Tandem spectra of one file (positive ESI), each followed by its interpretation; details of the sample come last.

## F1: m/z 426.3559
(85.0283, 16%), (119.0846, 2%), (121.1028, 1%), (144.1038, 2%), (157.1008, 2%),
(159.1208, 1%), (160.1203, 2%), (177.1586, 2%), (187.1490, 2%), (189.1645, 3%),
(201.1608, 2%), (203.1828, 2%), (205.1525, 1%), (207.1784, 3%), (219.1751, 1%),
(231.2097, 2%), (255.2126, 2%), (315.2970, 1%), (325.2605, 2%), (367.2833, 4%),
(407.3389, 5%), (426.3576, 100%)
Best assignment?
Ion formula C25H48NO4+; adduct and structure open. A better scan would help confirm this. Observed at 8.2 min.
Fragment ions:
- 85.0283: C4H5O2+
- 119.0846: C9H11+
- 157.1008: C12H13+
- 231.2097: C17H27+ loss of C8H21NO4
- 367.2833: C22H39O4+ loss of C3H9N
- 407.3389: C25H45NO3+•
- 426.3576: precursor

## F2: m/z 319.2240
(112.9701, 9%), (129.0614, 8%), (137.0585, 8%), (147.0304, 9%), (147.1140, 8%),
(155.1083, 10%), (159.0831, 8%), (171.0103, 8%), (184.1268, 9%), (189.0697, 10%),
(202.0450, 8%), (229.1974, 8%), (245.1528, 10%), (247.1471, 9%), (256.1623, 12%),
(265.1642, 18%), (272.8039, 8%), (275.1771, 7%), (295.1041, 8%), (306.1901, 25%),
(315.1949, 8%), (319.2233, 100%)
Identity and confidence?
Ion formula C18H32NaO3+; adduct and structure open. Another ion of the same compound would help confirm this. Observed at 8.3 min.

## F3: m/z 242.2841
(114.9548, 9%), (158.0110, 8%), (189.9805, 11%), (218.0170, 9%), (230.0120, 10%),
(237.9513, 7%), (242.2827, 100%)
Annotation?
Tentative composition C16H36N+. Observed at 8.2 min.

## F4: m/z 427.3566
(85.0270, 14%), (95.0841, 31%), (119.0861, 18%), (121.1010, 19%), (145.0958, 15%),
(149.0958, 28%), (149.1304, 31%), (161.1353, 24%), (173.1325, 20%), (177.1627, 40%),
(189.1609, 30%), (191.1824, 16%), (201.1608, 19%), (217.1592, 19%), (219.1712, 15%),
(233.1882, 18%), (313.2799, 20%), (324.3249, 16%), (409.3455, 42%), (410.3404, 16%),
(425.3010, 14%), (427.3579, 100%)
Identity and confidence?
Precursor loses H2O to 409.3455. Low-mass fragments fit 173.1325 C13H17+, 149.0958 C10H13O+, 121.1010 C9H13+. Formula: undetermined. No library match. Observed at 8.3 min.

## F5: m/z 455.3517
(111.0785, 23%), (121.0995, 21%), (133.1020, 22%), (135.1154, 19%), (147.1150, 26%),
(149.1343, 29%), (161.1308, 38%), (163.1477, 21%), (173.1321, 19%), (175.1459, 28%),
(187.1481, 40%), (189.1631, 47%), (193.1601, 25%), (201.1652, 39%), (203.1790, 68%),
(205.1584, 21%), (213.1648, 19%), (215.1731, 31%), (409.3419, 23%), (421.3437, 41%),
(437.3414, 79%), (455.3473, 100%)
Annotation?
Precursor loses H2O to 437.3414. Tentative formulas, best first: C30H47O3+, score 0.91. If C30H47O3+: assigned ions: 437.3414 C30H45O2+, 205.1584 C14H21O+, 203.1790 C15H23+, 189.1631 C14H21+, 187.1481 C14H19+, 173.1321 C13H17+, 163.1477 C12H19+. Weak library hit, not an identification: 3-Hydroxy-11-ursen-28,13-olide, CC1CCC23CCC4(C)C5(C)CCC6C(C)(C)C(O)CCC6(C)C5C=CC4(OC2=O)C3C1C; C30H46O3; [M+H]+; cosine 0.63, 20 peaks. Observed at 8.3 min.

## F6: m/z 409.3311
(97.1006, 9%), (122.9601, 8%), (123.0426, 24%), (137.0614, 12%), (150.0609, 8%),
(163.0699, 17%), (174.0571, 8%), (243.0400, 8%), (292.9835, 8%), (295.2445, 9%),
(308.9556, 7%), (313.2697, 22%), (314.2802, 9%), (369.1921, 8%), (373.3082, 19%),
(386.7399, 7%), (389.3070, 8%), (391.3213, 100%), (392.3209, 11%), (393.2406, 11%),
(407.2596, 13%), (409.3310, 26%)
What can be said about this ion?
Tentative composition C25H45O4+. Observed at 8.3 min.

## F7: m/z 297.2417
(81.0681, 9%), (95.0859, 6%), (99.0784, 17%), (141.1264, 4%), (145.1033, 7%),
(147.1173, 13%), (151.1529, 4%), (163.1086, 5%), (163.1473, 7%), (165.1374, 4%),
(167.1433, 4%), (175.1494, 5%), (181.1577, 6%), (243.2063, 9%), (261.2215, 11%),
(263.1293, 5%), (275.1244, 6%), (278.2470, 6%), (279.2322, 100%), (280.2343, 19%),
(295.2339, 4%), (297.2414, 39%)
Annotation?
Ion formula C18H33O3+; adduct and structure open. A better scan would help confirm this. Observed at 8.2 min.

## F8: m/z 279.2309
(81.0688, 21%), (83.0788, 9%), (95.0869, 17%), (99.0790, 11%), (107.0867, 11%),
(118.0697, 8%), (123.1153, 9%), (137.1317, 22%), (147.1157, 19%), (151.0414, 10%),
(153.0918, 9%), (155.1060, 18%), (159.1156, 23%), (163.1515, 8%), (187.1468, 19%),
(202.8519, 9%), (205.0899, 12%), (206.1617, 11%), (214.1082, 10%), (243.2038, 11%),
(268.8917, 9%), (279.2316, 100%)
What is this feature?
Tentative composition C18H31O2+. Observed at 8.2 min.

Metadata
Sample origin: Mus musculus
Acquired on: maXis
Study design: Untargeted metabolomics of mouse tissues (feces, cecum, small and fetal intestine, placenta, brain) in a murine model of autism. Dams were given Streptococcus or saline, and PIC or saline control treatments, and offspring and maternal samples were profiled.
Data set: CalTech murine model autism study
